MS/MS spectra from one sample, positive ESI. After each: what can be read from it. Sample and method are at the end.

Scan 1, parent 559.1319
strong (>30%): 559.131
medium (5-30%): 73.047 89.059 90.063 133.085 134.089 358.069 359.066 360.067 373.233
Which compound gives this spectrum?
Low-mass fragments fit 89.059 C4H9O2+. Commonly read as 89.059 (polyethylene glycol unit), though other structures fit. Retention 11.2 min.

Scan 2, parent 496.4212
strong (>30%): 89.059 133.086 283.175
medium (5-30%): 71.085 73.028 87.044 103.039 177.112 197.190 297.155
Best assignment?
Ion C26H58NO7+, likely [M+NH4]+ of C26H54O7; structure open. Estimated probability 0.88. Retention 11.2 min.
Ranked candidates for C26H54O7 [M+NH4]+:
3,6,9,12,15,18-Hexaoxadotriacontan-1-ol, CCCCCCCCCCCCCCOCCOCCOCCOCCOCCOCCO: 0.30
CCCCCCCCCCCCC(C)OCCOCCOCCOCCOCCOCCO (in silico): 0.07
not listed: 0.63
Annotated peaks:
m/z 71.085 C5H11+
m/z 73.028 C3H5O2+
m/z 87.044 C4H7O2+
m/z 103.039 C4H7O3+
m/z 197.190 C13H25O+
m/z 283.175 C12H27O7+

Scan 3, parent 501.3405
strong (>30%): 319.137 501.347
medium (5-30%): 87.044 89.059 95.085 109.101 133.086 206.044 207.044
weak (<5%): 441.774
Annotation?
Low-mass fragments fit 109.101 C8H13+, 95.085 C7H11+, 89.059 C4H9O2+, 87.044 C4H7O2+. Commonly read as 89.059 (polyethylene glycol unit), though other structures fit. Tentative formulas, best first: C27H49O8+, score 0.09. Retention 11.2 min.

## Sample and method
Acquired on: Orbitrap ID-X
Sample metadata: method: Orbitrap ID-X LC-MS/MS; run type: blank
Title: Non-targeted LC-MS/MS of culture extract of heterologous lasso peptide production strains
